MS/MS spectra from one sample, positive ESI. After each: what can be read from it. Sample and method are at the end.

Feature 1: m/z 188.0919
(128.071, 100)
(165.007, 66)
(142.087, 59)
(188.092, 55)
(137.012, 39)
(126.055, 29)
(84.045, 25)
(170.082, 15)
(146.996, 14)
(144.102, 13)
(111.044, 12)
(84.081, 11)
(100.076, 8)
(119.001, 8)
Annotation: C8H14NO4+; most likely C8H13NO4 as [M+H]+. No structure assigned. Estimated probability 0.77. RT = 0.5 min.
Peak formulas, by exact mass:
  188.092 C8H14NO4+ precursor
  170.082 C8H12NO3+ loss of H2O
  144.102 C7H14NO2+ loss of CO2
  142.087 C7H12NO2+ loss of CH2O2
  128.071 C6H10NO2+ loss of C2H4O2
  126.055 C6H8NO2+ loss of C2H6O2
  111.044 C6H7O2+ loss of C2H7NO2
  100.076 C5H10NO+ loss of C3H4O3
  84.081 C5H10N+ loss of C3H4O4
  84.045 C4H6NO+ loss of C4H8O3

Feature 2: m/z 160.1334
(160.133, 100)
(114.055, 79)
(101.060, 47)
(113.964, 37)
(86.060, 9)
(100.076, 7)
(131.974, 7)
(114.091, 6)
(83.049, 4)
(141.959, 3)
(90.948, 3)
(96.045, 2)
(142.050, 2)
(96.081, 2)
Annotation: The ion is C8H18NO2+. RT = 0.5 min

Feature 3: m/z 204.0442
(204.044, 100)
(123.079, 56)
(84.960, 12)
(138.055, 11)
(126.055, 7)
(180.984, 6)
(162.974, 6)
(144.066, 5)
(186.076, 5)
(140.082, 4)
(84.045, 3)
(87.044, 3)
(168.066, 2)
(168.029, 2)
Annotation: By mass alone: 144.066 C6H10NO3+, 140.082 C6H10N3O+, 138.055 C7H8NO2+, 126.055 C6H8NO2+. Tentative formulas, best first: C6H10N3O3S+, score 0.17. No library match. RT = 0.5 min

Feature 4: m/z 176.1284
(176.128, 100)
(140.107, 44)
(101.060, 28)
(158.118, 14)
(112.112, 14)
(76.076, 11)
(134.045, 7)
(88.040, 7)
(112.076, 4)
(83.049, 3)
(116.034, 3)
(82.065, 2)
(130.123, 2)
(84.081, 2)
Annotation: [M+H]+ of C8H17NO3; best candidate, uncertain: 5-(2-hydroxypropylamino)pentanoic acid, CC(O)CNCCCCC(=O)O. Estimated probability 0.62. RT = 0.6 min.
Peak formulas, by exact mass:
  176.128 C8H18NO3+ precursor
  158.118 C8H16NO2+ loss of H2O
  140.107 C8H14NO+ loss of 2 H2O
  130.123 C7H16NO+ loss of CH2O2
  112.112 C7H14N+ loss of CH2O2 + H2O
  112.076 C6H10NO+ loss of C2H8O2
  101.060 C5H9O2+ loss of C3H9NO
  88.040 C3H6NO2+ loss of C5H12O
  84.081 C5H10N+ loss of C3H8O3
  83.049 C5H7O+ loss of C3H11NO2
  82.065 C5H8N+ loss of C3H10O3
  76.076 C3H10NO+ loss of C5H8O2
Possible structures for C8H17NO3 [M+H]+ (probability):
  5-(2-hydroxypropylamino)pentanoic acid, CC(O)CNCCCCC(=O)O, p=0.62
  other, p=0.38

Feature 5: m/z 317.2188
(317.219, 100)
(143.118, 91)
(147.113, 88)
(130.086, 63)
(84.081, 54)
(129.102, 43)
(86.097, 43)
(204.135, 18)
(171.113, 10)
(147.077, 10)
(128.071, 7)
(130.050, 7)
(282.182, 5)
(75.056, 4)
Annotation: Tentatively glycylisoleucyllysine, CCC(C)C(NC(=O)CN)C(=O)NC(CCCCN)C(=O)O or a related isomer (C14H28N4O4, [M+H]+). Likely class: Polypeptides. Estimated probability 0.51. RT = 0.6 min.
Peak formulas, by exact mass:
  317.219 C14H29N4O4+ precursor
  282.182 C14H24N3O3+ loss of H2O + NH3
  204.135 C8H18N3O3+ loss of C6H11NO
  171.113 C8H15N2O2+ loss of C6H14N2O2
  147.113 C6H15N2O2+ loss of C8H14N2O2
  147.077 C5H11N2O3+ loss of C9H18N2O
  143.118 C7H15N2O+ loss of C7H14N2O3
  130.086 C6H12NO2+ loss of C8H17N3O2
  130.050 C5H8NO3+ loss of C9H21N3O
  129.102 C6H13N2O+ loss of C8H16N2O3
  128.071 C6H10NO2+ loss of C8H19N3O2
  86.097 C5H12N+
  84.081 C5H10N+
  75.056 C2H7N2O+
Possible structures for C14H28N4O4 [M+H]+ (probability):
  glycylisoleucyllysine, CCC(C)C(NC(=O)CN)C(=O)NC(CCCCN)C(=O)O, p=0.09
  glycylleucyllysine, CC(C)CC(NC(=O)CN)C(=O)NC(CCCCN)C(=O)O, p=0.04
  other, p=0.87

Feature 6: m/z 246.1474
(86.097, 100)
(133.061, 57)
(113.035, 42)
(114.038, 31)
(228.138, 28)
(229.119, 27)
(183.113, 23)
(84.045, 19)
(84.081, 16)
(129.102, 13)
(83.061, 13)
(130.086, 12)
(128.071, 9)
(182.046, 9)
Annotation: C10H20N3O4+; most likely C10H19N3O4 as [M+H]+. No structure assigned. Estimated probability 0.75. RT = 0.6 min.
Peak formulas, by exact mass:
  229.119 C10H17N2O4+ loss of NH3
  183.113 C9H15N2O2+ loss of CH5NO2
  133.061 C4H9N2O3+ loss of C6H11NO
  130.086 C6H12NO2+ loss of C4H8N2O2
  129.102 C6H13N2O+ loss of C4H7NO3
  128.071 C6H10NO2+ loss of C4H10N2O2
  113.035 C4H5N2O2+ loss of C6H15NO2
  86.097 C5H12N+ loss of C5H8N2O4
  84.081 C5H10N+ loss of C5H10N2O4
  84.045 C4H6NO+ loss of C6H14N2O3
  83.061 C4H7N2+ loss of C6H13NO4

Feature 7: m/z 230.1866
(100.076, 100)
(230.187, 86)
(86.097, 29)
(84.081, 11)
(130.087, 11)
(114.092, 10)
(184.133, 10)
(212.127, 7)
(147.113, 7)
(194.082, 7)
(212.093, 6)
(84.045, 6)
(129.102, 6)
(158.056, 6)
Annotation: C11H24N3O2+; most likely C11H23N3O2 as [M+H]+. No structure assigned. Estimated probability 0.71. RT = 0.6 min.
Peak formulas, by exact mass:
  230.187 C11H24N3O2+ precursor
  184.133 C10H18NO2+ loss of CH6N2
  147.113 C6H15N2O2+ loss of C5H9N
  130.087 C6H12NO2+ loss of C5H12N2
  129.102 C6H13N2O+ loss of C5H11NO
  114.092 C6H12NO+ loss of C5H12N2O
  100.076 C5H10NO+ loss of C6H14N2O
  86.097 C5H12N+ loss of C6H12N2O2
  84.081 C5H10N+ loss of C6H14N2O2
  84.045 C4H6NO+ loss of C7H18N2O

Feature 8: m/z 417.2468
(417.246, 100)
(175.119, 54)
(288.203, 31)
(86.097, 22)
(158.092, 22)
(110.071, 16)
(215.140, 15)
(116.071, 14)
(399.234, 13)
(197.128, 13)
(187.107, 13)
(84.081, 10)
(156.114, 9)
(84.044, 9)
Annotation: Tentatively isoleucylglutamylarginine, CCC(C)C(N)C(=O)NC(CCC(=O)O)C(=O)NC(CCCN=C(N)N)C(=O)O or a related isomer (C17H32N6O6, [M+H]+). Estimated probability 0.52. RT = 0.6 min.
Peak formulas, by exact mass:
  417.246 C17H33N6O6+ precursor
  288.203 C12H26N5O3+ loss of C5H7NO3
  215.140 C10H19N2O3+
  197.128 C10H17N2O2+
  187.107 C8H15N2O3+
  175.119 C6H15N4O2+
  158.092 C6H12N3O2+
  156.114 C7H14N3O+
  116.071 C5H10NO2+
  110.071 C5H8N3+
  86.097 C5H12N+
  84.081 C5H10N+
  84.044 C4H6NO+

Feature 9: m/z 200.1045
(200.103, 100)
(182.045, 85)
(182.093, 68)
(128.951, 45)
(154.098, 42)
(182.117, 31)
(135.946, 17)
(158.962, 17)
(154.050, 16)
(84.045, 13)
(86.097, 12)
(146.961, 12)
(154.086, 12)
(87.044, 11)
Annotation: C8H14N3O3+; most likely C8H13N3O3 as [M+H]+. No structure assigned. RT = 0.6 min

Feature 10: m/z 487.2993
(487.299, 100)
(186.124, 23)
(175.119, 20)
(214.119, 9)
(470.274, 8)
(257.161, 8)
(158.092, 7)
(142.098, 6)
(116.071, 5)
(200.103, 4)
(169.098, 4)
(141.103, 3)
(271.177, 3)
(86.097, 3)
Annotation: Ion formula probably C20H39N8O6+. Likely class: Polypeptides. Estimated probability 0.55. RT = 0.6 min.
Peak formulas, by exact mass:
  487.299 C20H39N8O6+ precursor
  470.274 C20H36N7O6+ loss of NH3
  271.177 C12H23N4O3+
  257.161 C11H21N4O3+
  214.119 C9H16N3O3+
  200.103 C8H14N3O3+
  186.124 C8H16N3O2+
  175.119 C6H15N4O2+
  169.098 C8H13N2O2+
  158.092 C6H12N3O2+
  142.098 C6H12N3O+
  141.103 C7H13N2O+
  116.071 C5H10NO2+
  86.097 C5H12N+

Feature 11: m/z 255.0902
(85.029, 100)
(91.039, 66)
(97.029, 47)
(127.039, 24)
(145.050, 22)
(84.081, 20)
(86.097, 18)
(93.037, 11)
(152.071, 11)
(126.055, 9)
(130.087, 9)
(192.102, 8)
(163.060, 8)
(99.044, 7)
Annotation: Losses from the precursor: C6H10O5 to 93.037. By mass alone: 152.071 C8H10NO2+, 126.055 C6H8NO2+, 99.044 C5H7O2+, 97.029 C5H5O2+, 91.039 C3H7O3+, 86.097 C5H12N+, 85.029 C4H5O2+, 84.081 C5H10N+. No confident formula. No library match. RT = 0.7 min

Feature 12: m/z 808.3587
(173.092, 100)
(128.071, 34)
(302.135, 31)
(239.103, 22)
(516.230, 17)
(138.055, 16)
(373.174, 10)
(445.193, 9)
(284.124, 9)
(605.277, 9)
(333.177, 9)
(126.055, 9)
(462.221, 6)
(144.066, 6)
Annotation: Tentatively CC(=O)NC1C(O)OC(CO)C(O)C1OC(C)C(=O)NC(C)C(=O)NC(CCC(=O)NC(CCCC(N)C(=O)O)C(=O)NC(C)C(=O)NC(C)C(=O)O)C(=O)O or a related isomer (C32H53N7O17, [M+H]+). Estimated probability 0.62. RT = 0.8 min.
Peak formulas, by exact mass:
  462.221 C18H32N5O9+
  333.177 C13H25N4O6+
  284.124 C12H18N3O5+
  239.103 C11H15N2O4+
  173.092 C7H13N2O3+
  144.066 C6H10NO3+
  138.055 C7H8NO2+
  128.071 C6H10NO2+
  126.055 C6H8NO2+
Possible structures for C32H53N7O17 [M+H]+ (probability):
  CC(=O)NC1C(O)OC(CO)C(O)C1OC(C)C(=O)NC(C)C(=O)NC(CCC(=O)NC(CCCC(N)C(=O)O)C(=O)NC(C)C(=O)NC(C)C(=O)O)C(=O)O, p=0.62
  other, p=0.38

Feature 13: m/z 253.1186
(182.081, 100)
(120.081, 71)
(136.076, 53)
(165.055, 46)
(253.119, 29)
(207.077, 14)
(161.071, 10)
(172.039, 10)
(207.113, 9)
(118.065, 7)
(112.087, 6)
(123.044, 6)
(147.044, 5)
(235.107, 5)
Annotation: Tentatively H-Phe-Ser-OH, NC(Cc1ccccc1)C(=O)NC(CO)C(=O)O or a related isomer (C12H16N2O4, [M+H]+). Estimated probability 0.51. RT = 0.8 min.
Peak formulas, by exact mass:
  253.119 C12H17N2O4+ precursor
  235.107 C12H15N2O3+ loss of H2O
  207.113 C11H15N2O2+ loss of CH2O2
  207.077 C10H11N2O3+ loss of C2H6O
  182.081 C9H12NO3+ loss of C3H5NO
  172.039 C10H6NO2+ loss of C2H11NO2
  165.055 C9H9O3+ loss of C3H8N2O
  161.071 C9H9N2O+ loss of C3H8O3
  147.044 C9H7O2+ loss of C3H10N2O2
  136.076 C8H10NO+ loss of C4H7NO3
  123.044 C7H7O2+ loss of C5H10N2O2
  120.081 C8H10N+ loss of C4H7NO4
  118.065 C8H8N+ loss of C4H9NO4
Possible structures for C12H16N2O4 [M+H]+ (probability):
  H-Phe-Ser-OH, NC(Cc1ccccc1)C(=O)NC(CO)C(=O)O, p=0.40
  CC(N)C(=O)NC(Cc1ccc(O)cc1)C(=O)O, p=0.07
  other, p=0.53

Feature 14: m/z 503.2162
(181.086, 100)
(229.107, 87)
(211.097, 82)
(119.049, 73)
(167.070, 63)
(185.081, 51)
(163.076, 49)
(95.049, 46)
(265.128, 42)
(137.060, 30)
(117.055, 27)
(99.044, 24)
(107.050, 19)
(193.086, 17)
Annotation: By mass alone: 117.055 C5H9O3+, 107.050 C7H7O+, 99.044 C5H7O2+, 95.049 C6H7O+. No confident formula. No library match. RT = 0.8 min

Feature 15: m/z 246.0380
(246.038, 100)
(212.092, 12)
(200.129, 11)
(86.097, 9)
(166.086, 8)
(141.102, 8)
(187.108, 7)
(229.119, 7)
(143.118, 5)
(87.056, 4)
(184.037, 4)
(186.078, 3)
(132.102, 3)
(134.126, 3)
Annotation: By mass alone: 87.056 C3H7N2O+. No confident formula. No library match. RT = 0.9 min

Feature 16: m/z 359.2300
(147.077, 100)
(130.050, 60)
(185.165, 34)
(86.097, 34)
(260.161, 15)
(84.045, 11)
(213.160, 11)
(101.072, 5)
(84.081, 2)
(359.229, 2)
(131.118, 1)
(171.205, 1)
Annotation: C16H31N4O5+; most likely C16H30N4O5 as [M+H]+. No structure assigned. Likely class: Polypeptides. Estimated probability 0.98. RT = 0.9 min.
Peak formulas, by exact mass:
  359.229 C16H31N4O5+ precursor
  260.161 C11H22N3O4+ loss of C5H9NO
  213.160 C11H21N2O2+ loss of C5H10N2O3
  185.165 C10H21N2O+ loss of C6H10N2O4
  147.077 C5H11N2O3+
  130.050 C5H8NO3+
  101.072 C4H9N2O+
  86.097 C5H12N+
  84.045 C4H6NO+
Possible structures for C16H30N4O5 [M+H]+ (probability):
  Val-Leu-Gln, CC(C)CC(NC(=O)C(N)C(C)C)C(=O)NC(CCC(N)=O)C(=O)O, p=0.21
  Val-Ile-Gln, CCC(C)C(NC(=O)C(N)C(C)C)C(=O)NC(CCC(N)=O)C(=O)O, p=0.12
  other, p=0.67

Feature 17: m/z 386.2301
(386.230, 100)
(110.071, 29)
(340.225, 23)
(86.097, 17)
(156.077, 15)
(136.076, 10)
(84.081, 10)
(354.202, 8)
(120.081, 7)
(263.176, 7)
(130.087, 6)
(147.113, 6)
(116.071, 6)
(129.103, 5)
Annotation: Ion formula probably C18H32N3O6+. Estimated probability 0.68. RT = 2.1 min.
Peak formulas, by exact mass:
  386.230 C18H32N3O6+ precursor
  354.202 C17H28N3O5+ loss of CH4O
  340.225 C17H30N3O4+ loss of CH2O2
  263.176 C15H23N2O2+ loss of C3H9NO4
  156.077 C6H10N3O2+
  147.113 C6H15N2O2+
  136.076 C8H10NO+
  130.087 C6H12NO2+
  129.103 C6H13N2O+
  120.081 C8H10N+
  116.071 C5H10NO2+
  110.071 C5H8N3+
  86.097 C5H12N+
  84.081 C5H10N+

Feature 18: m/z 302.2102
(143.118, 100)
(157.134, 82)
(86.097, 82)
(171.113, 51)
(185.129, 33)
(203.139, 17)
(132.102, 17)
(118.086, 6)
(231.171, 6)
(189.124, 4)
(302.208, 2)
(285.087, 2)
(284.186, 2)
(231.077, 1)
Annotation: By mass alone: 132.102 C6H14NO2+, 118.086 C5H12NO2+, 86.097 C5H12N+. No confident formula. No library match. RT = 2.1 min

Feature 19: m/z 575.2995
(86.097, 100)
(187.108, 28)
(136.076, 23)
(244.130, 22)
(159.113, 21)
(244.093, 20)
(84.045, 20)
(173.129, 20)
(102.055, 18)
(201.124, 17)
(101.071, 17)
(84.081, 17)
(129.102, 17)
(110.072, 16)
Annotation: By mass alone: 173.129 C8H17N2O2+, 159.113 C7H15N2O2+, 136.076 C8H10NO+, 129.102 C6H13N2O+, 110.072 C5H8N3+, 102.055 C4H8NO2+, 101.071 C4H9N2O+, 86.097 C5H12N+, 84.081 C5H10N+, 84.045 C4H6NO+. No confident formula. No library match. RT = 2.1 min

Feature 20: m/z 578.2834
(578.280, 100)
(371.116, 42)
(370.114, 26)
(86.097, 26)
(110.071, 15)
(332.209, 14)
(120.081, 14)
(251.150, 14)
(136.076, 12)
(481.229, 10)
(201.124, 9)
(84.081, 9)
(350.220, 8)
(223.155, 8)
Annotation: By mass alone: 136.076 C8H10NO+, 120.081 C8H10N+, 110.071 C5H8N3+, 86.097 C5H12N+, 84.081 C5H10N+. No confident formula. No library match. RT = 2.1 min

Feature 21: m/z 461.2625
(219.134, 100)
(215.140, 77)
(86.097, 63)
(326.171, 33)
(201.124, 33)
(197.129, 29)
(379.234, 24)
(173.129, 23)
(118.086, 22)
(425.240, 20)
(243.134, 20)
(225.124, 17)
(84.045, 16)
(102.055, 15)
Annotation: Ion formula probably C20H37N4O8+. This scan alone may not settle the call. Estimated probability 0.72. RT = 2.1 min.
Peak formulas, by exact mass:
  425.240 C20H33N4O6+ loss of 2 H2O
  326.171 C15H24N3O5+ loss of C5H13NO3
  243.134 C11H19N2O4+
  225.124 C11H17N2O3+
  219.134 C9H19N2O4+
  215.140 C10H19N2O3+
  201.124 C9H17N2O3+
  197.129 C10H17N2O2+
  173.129 C8H17N2O2+
  118.086 C5H12NO2+
  102.055 C4H8NO2+
  86.097 C5H12N+
  84.045 C4H6NO+

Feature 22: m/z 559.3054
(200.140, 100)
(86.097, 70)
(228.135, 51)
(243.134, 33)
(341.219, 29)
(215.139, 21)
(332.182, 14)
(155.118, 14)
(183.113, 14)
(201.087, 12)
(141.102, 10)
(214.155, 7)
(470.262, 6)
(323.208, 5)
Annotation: By mass alone: 155.118 C8H15N2O+, 141.102 C7H13N2O+, 86.097 C5H12N+. No confident formula. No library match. RT = 2.2 min

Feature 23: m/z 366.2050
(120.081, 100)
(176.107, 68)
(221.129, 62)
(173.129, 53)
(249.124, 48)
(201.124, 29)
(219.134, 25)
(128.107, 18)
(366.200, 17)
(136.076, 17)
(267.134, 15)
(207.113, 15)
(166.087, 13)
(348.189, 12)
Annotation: Tentatively Phe-Thr-Val, CC(C)C(NC(=O)C(NC(=O)C(N)Cc1ccccc1)C(C)O)C(=O)O or a related isomer (C18H27N3O5, [M+H]+). Estimated probability 0.56. RT = 2.2 min.
Peak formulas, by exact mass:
  366.200 C18H28N3O5+ precursor
  267.134 C13H19N2O4+ loss of C5H9NO
  249.124 C13H17N2O3+ loss of C5H11NO2
  221.129 C12H17N2O2+ loss of C6H11NO3
  219.134 C9H19N2O4+ loss of C9H9NO
  207.113 C11H15N2O2+ loss of C7H13NO3
  201.124 C9H17N2O3+ loss of C9H11NO2
  176.107 C11H14NO+ loss of C7H14N2O4
  173.129 C8H17N2O2+ loss of C10H11NO3
  166.087 C9H12NO2+
  136.076 C8H10NO+
  128.107 C7H14NO+
  120.081 C8H10N+
Possible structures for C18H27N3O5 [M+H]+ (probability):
  Phe-Thr-Val, CC(C)C(NC(=O)C(NC(=O)C(N)Cc1ccccc1)C(C)O)C(=O)O, p=0.56
  other, p=0.44

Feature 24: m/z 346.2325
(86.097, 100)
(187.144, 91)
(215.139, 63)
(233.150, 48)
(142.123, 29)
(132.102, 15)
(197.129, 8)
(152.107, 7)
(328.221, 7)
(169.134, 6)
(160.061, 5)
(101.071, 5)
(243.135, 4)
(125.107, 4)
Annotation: Tentatively Thr-Leu-Ile, CCC(C)C(NC(=O)C(CC(C)C)NC(=O)C(N)C(C)O)C(=O)O or a related isomer (C16H31N3O5, [M+H]+). Likely class: Polypeptides. Estimated probability 0.52. RT = 2.2 min.
Peak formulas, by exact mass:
  243.135 C11H19N2O4+ loss of C5H13NO
  233.150 C10H21N2O4+ loss of C6H11NO
  215.139 C10H19N2O3+ loss of C6H13NO2
  197.129 C10H17N2O2+ loss of C6H15NO3
  187.144 C9H19N2O2+ loss of C7H13NO3
  169.134 C9H17N2O+ loss of C7H15NO4
  160.061 C6H10NO4+ loss of C10H22N2O
  152.107 C9H14NO+ loss of C7H18N2O4
  142.123 C8H16NO+
  132.102 C6H14NO2+
  101.071 C4H9N2O+
  86.097 C5H12N+
Possible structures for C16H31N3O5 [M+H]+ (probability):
  Thr-Ile-Ile, CCC(C)C(NC(=O)C(NC(=O)C(N)C(C)O)C(C)CC)C(=O)O, p=0.13
  Thr-Ile-Leu, CCC(C)C(NC(=O)C(N)C(C)O)C(=O)NC(CC(C)C)C(=O)O, p=0.07
  Thr-Leu-Ile, CCC(C)C(NC(=O)C(CC(C)C)NC(=O)C(N)C(C)O)C(=O)O, p=0.05
  other, p=0.75

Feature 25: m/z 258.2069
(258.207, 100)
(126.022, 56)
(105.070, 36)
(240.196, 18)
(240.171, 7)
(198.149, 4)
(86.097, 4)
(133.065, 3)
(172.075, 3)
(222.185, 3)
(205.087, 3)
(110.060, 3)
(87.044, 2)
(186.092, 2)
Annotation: The ion is C14H28NO3+. RT = 2.2 min

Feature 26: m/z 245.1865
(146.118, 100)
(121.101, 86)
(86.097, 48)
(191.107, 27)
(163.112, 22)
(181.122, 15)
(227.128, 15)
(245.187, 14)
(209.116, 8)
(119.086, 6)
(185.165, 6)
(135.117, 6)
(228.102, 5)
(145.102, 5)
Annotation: C12H25N2O3+; most likely C12H24N2O3 as [M+H]+. No structure assigned. Likely class: Carboxylic acids and derivatives. Estimated probability 0.86. RT = 2.2 min.
Peak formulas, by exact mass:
  245.187 C12H25N2O3+ precursor
  185.165 C10H21N2O+ loss of C2H4O2
  181.122 C11H17O2+ loss of CH8N2O
  163.112 C11H15O+ loss of CH10N2O2
  146.118 C7H16NO2+ loss of C5H9NO
  145.102 C11H13+ loss of CH12N2O3
  135.117 C10H15+ loss of C2H10N2O3
  121.101 C9H13+ loss of C3H12N2O3
  119.086 C9H11+ loss of C3H14N2O3
  86.097 C5H12N+ loss of C7H13NO3

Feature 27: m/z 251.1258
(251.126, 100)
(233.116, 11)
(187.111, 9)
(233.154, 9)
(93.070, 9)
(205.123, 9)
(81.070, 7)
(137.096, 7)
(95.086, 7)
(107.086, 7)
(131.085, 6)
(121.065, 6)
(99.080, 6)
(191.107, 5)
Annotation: C12H20NaO4+; most likely C12H20O4 as [M+Na]+. No structure assigned. Another ion of the same compound would help confirm this. Estimated probability 0.85. RT = 2.3 min.
Peak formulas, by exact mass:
  251.126 C12H20NaO4+ precursor
  233.116 C12H18NaO3+ loss of H2O
  191.107 C12H15O2+ loss of H5NaO2
  137.096 C9H13O+ loss of C3H7NaO3
  131.085 C10H11+ loss of C2H9NaO4
  121.065 C8H9O+ loss of C4H11NaO3
  107.086 C8H11+ loss of C4H9NaO4
  99.080 C6H11O+ loss of C6H9NaO3
  95.086 C7H11+ loss of C5H9NaO4
  93.070 C7H9+ loss of C5H11NaO4
  81.070 C6H9+ loss of C6H11NaO4

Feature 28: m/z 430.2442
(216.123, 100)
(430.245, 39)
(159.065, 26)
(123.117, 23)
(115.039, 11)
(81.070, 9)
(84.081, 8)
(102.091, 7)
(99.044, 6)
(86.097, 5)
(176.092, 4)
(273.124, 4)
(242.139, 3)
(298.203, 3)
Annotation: Likely COC(=O)CCC(=O)OCCN1C(C)(C)CC(OC(=O)CCC(=O)OC)CC1(C)C (C21H35NO8, [M+H]+). Likely class: Carboxylic acids and derivatives. Estimated probability 0.77. RT = 2.4 min.
Peak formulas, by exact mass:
  430.245 C21H36NO8+ precursor
  216.123 C10H18NO4+
  176.092 C7H14NO4+
  159.065 C7H11O4+ from *CCOC(=O)CCC(=O)OC
  123.117 C9H15+
  115.039 C5H7O3+ from *C(=O)CCC(=O)OC
  102.091 C5H12NO+
  99.044 C5H7O2+
  86.097 C5H12N+
  84.081 C5H10N+ tetrahydropyridinium (piperidine type)
  81.070 C6H9+
Possible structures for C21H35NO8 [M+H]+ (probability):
  COC(=O)CCC(=O)OCCN1C(C)(C)CC(OC(=O)CCC(=O)OC)CC1(C)C, p=0.77
  other, p=0.23

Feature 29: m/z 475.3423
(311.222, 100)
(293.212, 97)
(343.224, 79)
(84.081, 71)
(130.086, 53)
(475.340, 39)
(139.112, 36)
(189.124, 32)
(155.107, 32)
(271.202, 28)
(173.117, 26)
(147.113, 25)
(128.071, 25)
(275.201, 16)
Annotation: By mass alone: 173.117 C9H17O3+, 155.107 C9H15O2+, 147.113 C6H15N2O2+, 139.112 C9H15O+, 130.086 C6H12NO2+, 128.071 C6H10NO2+, 84.081 C5H10N+. No confident formula. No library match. RT = 2.5 min

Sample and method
Sample origin: Mus musculus
Instrument: Q Exactive
Preparation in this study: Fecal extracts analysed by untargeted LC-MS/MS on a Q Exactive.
Material: feces
Medium: normal chow diet
Treatment: BSH active (BSH+)
Data set: BSH diet mouse fecal QE
